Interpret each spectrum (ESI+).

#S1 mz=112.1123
58.0659 [100] C3H8N+ (loss of C4H6);
67.0550 [4] C5H7+ (loss of C2H7N);
69.8940 [4];
70.0295 [14];
84.0813 [4] C5H10N+ (loss of C2H4);
88.0045 [5];
89.0025 [40];
96.0083 [10];
97.0100 [4];
98.0077 [43];
107.0128 [2];
112.1124 [39] C7H14N+ (precursor)
Identity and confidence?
Tentative composition C7H14N+. The spectrum may be mixed. It comes off at 536 s. Energy setting: 40.
Ranked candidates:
- 0.17 1,1-dimethyl-3,6-dihydro-2H-pyridin-1-ium, C[N+]1(C)CC=CCC1 as [M]+
- 0.10 1-ethyl-3,6-dihydro-2H-pyridine, CCN1CC=CCC1 as [M+H]+
- 0.73 other

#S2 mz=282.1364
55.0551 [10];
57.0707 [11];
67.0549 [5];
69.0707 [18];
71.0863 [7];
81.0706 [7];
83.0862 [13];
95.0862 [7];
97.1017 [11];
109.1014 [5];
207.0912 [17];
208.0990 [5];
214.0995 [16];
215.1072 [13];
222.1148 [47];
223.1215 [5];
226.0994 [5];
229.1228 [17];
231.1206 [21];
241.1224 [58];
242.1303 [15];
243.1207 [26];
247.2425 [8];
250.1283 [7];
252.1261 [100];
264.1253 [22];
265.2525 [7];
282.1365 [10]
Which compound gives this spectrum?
Reads as multiply charged ion. Another ion of the same compound would help confirm this. The spectrum may be mixed. It comes off at 533 s. Energy setting: 40.

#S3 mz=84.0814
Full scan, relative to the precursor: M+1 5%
55.0552 [1];
56.0503 [8] C3H6N+ (loss of C2H4);
57.0708 [3] C4H9+ (loss of HCN);
65.0392 [2];
67.0551 [36] C5H7+ (loss of NH3);
68.0502 [1];
69.0581 [8];
82.0658 [2];
84.0813 [100] C5H10N+ (precursor)
Identity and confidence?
Likely formula C5H9N ([M+H]+, ion C5H10N+). It comes off at 534 s. Energy setting: 40.

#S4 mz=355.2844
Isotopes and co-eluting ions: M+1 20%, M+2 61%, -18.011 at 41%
55.0551 [30] C4H7+;
57.0707 [17] C4H9+;
58.0659 [24];
67.0550 [76] C5H7+;
69.0705 [42] C5H9+;
73.0476 [34];
79.0550 [31] C6H7+;
81.0706 [100] C6H9+;
83.0862 [33] C6H11+;
91.0585 [69];
93.0704 [34] C7H9+;
95.0861 [97] C7H11+;
97.1017 [21] C7H13+;
105.0703 [25] C8H9+;
107.0860 [27] C8H11+;
109.1016 [47] C8H13+;
119.0859 [24] C9H11+;
121.1014 [32] C9H13+;
123.1172 [26] C9H15+;
133.1015 [23] C10H13+;
147.1168 [18] C11H15+;
149.1323 [19] C11H17+;
161.1324 [22] C12H17+ (loss of C9H22O4);
245.2266 [50] C18H29+ (loss of C3H10O4);
263.2361 [66];
268.9786 [18];
285.0101 [29];
337.2762 [26] C21H37O3+ (loss of H2O)
Annotation?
Likely formula C21H38O4 ([M+H]+, ion C21H39O4+). It comes off at 532 s. Energy setting: 40.

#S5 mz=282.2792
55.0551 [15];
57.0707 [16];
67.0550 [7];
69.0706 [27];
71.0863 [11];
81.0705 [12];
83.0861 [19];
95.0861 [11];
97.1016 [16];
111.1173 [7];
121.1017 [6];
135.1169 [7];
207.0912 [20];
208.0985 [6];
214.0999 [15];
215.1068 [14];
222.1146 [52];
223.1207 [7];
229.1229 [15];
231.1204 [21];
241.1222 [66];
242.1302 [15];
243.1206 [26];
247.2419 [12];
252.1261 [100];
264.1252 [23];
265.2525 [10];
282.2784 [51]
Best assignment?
By mass alone: 111.1173 C8H15+, 97.1016 C7H13+, 95.0861 C7H11+, 83.0861 C6H11+, 81.0705 C6H9+, 71.0863 C5H11+, 69.0706 C5H9+, 67.0550 C5H7+, 57.0707 C4H9+, 55.0551 C4H7+. No formula scored well. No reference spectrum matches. The spectrum may be mixed. It comes off at 535 s. Energy setting: 40.

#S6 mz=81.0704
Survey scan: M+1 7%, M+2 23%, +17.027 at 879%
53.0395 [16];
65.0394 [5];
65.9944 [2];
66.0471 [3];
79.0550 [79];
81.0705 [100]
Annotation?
Ion formula C6H9+; adduct and structure open. It comes off at 538 s. Energy setting: 40.

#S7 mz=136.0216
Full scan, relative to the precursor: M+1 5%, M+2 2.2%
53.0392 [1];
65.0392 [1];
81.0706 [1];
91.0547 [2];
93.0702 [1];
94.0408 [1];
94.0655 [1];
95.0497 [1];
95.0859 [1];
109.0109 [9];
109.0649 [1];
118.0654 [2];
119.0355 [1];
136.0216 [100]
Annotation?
Ion formula C7H6NS+; adduct and structure open. It comes off at 537 s. Energy setting: 40.

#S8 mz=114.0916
55.0551 [60] C4H7+ (loss of C2H5NO);
58.0659 [58] C3H8N+ (loss of C3H4O);
68.0503 [7] C4H6N+ (loss of C2H6O);
69.0705 [53] C5H9+ (loss of CH3NO);
70.0293 [2];
70.0657 [4] C4H8N+ (loss of C2H4O);
72.0814 [5] C4H10N+ (loss of C2H2O);
72.9378 [17];
74.0968 [2];
79.0551 [10] C6H7+ (loss of H2O + NH3);
86.0604 [5] C4H8NO+ (loss of C2H4);
86.0968 [5] C5H12N+ (loss of CO);
90.9480 [7];
91.0010 [5];
91.0578 [2];
96.0812 [7] C6H10N+ (loss of H2O);
97.0649 [4] C6H9O+ (loss of NH3);
97.1017 [13];
114.0918 [100] C6H12NO+ (precursor)
Annotation?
Likely Caprolactam, OC1=NCCCCC1 (C6H11NO, [M+H]+). The spectrum may be mixed. It comes off at 534 s. Energy setting: 40.
Ranked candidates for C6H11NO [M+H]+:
- 0.76 Caprolactam, OC1=NCCCCC1
- 0.24 other

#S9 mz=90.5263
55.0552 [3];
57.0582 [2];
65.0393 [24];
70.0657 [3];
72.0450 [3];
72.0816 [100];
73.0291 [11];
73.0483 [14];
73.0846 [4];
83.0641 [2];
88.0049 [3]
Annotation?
No formula scored well. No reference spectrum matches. The spectrum may be mixed. It comes off at 535 s. Energy setting: 40.

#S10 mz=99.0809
53.0395 [5] C4H5+ (loss of C2H6O);
55.0550 [100] C4H7+ (loss of C2H4O);
57.0343 [4];
71.0611 [9];
71.0692 [3];
79.0550 [18];
81.0705 [74] C6H9+ (loss of H2O);
82.0737 [2];
83.0863 [2];
99.0810 [11] C6H11O+ (precursor)
Identity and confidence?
Likely formula C6H10O ([M+H]+, ion C6H11O+). The spectrum may be mixed. It comes off at 534 s. Energy setting: 40.
Ranked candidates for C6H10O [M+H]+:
- 0.41 Mesityl oxide, CC(=O)C=C(C)C
- 0.05 2-Methyl-2-pentenal, CCC=C(C)C=O
- 0.03 4-Methyl-2-pentenal, CC(C)C=CC=O
- 0.51 other

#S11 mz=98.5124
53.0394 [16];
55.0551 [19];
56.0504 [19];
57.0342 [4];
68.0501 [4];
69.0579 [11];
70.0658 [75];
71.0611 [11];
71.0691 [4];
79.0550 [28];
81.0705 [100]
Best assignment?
No formula scored well. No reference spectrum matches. The spectrum may be mixed. It comes off at 538 s. Energy setting: 40.

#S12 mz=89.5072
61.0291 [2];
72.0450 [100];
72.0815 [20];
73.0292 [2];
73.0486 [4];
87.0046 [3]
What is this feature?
No formula scored well. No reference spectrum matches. The spectrum may be mixed. It comes off at 534 s. Energy setting: 40.

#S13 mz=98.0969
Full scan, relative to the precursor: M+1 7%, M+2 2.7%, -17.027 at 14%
53.0395 [7] C4H5+ (loss of C2H7N);
55.0551 [6] C4H7+ (loss of C2H5N);
56.0503 [11] C3H6N+ (loss of C3H6);
68.0502 [2] C4H6N+ (loss of C2H6);
69.0582 [6];
69.8936 [2];
70.0658 [46] C4H8N+ (loss of C2H4);
71.0612 [3];
79.0550 [11];
81.0705 [28] C6H9+ (loss of NH3);
98.0969 [100] C6H12N+ (precursor)
Annotation?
Likely formula C6H11N ([M+H]+, ion C6H12N+). It comes off at 532 s. Energy setting: 40.

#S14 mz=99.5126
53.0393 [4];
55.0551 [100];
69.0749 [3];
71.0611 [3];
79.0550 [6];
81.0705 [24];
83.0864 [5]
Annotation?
No formula scored well. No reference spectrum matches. The spectrum may be mixed. It comes off at 536 s. Energy setting: 40.

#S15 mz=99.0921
53.0394 [6] C4H5+ (loss of CH6N2);
55.0550 [100] C4H7+ (loss of CH4N2);
57.0344 [2];
71.0611 [8] C3H7N2+ (loss of C2H4);
71.0692 [2];
79.0549 [16];
81.0704 [64];
83.0863 [3];
99.0924 [14] C5H11N2+ (precursor)
Best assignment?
Tentative composition C5H11N2+. The spectrum may be mixed. It comes off at 535 s. Energy setting: 40.

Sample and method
Sample origin: Mus musculus
MS platform: ABI Sciex 5600 TripleTOF
Study design: Ovariectomized mice were given irisin or saline, with sham-operated mice as controls, to test effects on bone repair and gut protection. Fecal metabolomics was run on mice.
Sample metadata: material: Feces; treatment: ovariectomy plus saline injection; sample source: feces; chromatography: Reversed phase; ACQUITY UPLC BEH C18 (100 x 2.1mm,1.7um)
Dataset: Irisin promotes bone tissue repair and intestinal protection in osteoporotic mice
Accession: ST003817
